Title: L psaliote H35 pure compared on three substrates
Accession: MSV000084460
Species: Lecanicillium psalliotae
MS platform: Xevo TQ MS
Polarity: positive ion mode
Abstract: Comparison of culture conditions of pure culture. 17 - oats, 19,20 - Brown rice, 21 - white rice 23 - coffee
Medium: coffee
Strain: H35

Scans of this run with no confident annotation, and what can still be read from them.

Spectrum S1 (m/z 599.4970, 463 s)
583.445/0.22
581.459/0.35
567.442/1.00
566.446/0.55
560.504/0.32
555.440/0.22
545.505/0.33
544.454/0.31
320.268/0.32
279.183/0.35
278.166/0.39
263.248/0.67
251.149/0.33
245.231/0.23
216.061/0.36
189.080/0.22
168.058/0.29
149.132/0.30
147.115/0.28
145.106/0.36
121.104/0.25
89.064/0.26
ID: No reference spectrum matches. No confident formula. Low-mass fragments fit 149.132 C11H17+.

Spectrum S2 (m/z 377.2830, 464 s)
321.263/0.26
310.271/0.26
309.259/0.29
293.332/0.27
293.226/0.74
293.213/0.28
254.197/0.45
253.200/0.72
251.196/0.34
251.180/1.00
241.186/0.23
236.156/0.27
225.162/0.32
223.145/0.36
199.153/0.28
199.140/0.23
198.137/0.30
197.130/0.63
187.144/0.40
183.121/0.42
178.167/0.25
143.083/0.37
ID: Tentative composition C27H37O+. This scan alone may not settle the call.

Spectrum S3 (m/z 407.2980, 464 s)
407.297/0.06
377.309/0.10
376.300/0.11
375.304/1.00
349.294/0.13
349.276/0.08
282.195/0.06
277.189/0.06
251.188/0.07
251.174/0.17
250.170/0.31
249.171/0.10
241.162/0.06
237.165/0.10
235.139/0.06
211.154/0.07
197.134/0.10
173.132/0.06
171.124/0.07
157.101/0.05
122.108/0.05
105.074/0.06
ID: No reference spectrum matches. No confident formula. Low-mass fragments fit 173.132 C13H17+, 171.124 C7H15N4O+, 157.101 C12H13+.

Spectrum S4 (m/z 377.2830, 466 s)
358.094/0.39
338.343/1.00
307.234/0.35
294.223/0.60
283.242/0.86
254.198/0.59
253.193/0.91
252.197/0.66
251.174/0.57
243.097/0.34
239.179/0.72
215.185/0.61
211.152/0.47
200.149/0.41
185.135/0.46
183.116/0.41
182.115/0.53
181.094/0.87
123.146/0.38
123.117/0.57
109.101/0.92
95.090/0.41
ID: Tentative composition C27H37O+. This scan alone may not settle the call.

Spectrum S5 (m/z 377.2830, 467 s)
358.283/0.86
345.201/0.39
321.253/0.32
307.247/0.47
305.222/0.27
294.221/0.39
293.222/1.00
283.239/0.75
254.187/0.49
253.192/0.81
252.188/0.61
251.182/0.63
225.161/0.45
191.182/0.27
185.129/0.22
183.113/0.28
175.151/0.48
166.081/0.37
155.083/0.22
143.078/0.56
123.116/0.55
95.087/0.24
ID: Tentative composition C27H37O+. This scan alone may not settle the call.

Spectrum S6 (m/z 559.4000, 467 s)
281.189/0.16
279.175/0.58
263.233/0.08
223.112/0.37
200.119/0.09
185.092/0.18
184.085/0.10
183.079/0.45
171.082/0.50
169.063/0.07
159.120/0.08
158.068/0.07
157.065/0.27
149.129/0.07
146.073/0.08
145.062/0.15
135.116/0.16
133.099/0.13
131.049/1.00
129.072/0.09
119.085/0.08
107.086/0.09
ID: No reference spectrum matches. No confident formula. Low-mass fragments fit 149.129 C6H17N2O2+, 107.086 C8H11+.

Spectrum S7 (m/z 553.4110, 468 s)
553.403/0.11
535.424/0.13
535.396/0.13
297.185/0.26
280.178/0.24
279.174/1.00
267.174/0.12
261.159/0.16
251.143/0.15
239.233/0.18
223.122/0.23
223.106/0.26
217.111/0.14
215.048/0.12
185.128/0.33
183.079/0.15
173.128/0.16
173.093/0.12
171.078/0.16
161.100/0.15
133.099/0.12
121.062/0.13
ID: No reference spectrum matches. No confident formula. Low-mass fragments fit 173.093 C7H13N2O3+.

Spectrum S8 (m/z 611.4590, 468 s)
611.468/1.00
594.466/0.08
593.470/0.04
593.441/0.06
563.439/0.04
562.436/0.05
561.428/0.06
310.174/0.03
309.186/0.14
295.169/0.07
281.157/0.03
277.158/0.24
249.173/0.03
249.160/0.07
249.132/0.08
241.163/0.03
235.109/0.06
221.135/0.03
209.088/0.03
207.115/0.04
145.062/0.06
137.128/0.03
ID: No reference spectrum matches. No confident formula.

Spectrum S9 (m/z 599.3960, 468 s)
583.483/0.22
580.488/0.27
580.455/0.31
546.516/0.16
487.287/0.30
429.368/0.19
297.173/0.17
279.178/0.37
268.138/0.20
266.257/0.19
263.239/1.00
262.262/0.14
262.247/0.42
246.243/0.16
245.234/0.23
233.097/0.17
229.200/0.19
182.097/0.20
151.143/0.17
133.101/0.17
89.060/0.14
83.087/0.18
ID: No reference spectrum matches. No confident formula. Low-mass fragments fit 133.101 C10H13+, 89.060 C4H9O2+.

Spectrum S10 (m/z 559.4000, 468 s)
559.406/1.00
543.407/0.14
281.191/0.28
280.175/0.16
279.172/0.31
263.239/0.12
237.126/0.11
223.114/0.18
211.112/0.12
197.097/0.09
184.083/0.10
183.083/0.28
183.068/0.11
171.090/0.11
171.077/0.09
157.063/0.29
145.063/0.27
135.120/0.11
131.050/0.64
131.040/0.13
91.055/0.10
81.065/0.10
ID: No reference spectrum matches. No confident formula. Low-mass fragments fit 171.077 C7H11N2O3+.

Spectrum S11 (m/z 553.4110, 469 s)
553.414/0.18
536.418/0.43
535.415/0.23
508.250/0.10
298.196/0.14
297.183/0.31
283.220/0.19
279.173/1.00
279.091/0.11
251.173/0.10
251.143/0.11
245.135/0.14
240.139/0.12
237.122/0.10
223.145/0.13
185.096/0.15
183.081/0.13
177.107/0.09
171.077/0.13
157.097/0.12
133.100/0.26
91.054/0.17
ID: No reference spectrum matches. No confident formula. Low-mass fragments fit 171.077 C7H11N2O3+, 91.054 C7H7+.

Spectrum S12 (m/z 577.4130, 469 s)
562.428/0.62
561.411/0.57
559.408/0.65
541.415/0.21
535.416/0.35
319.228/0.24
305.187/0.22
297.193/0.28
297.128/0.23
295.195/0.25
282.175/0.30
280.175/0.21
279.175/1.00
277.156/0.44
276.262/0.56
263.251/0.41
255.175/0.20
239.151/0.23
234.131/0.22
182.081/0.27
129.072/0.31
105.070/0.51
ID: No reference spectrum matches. No confident formula. Low-mass fragments fit 105.070 C8H9+.

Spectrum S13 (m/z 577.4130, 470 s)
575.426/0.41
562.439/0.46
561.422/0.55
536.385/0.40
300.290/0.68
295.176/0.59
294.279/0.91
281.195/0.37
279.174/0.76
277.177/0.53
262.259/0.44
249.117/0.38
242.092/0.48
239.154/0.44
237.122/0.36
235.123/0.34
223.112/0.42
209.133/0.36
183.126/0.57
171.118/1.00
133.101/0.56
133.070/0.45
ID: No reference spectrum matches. No confident formula. Low-mass fragments fit 171.118 C13H15+.

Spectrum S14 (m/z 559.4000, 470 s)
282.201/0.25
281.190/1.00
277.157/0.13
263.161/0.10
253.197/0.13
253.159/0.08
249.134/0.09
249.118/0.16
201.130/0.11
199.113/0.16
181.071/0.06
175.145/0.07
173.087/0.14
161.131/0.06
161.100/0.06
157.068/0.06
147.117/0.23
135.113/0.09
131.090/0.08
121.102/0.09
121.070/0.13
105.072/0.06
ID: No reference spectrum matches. No confident formula. Low-mass fragments fit 147.117 C11H15+, 135.113 C5H15N2O2+, 121.102 C9H13+.

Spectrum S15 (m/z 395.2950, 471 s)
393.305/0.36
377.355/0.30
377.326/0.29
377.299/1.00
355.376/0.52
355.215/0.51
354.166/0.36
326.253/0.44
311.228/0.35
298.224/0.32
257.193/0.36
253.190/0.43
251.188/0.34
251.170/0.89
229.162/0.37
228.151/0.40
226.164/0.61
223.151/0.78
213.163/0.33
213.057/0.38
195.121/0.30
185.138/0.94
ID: Tentative composition C27H39O2+. This ion alone may not settle the call. Some main peaks are unassigned, so the spectrum may be mixed.
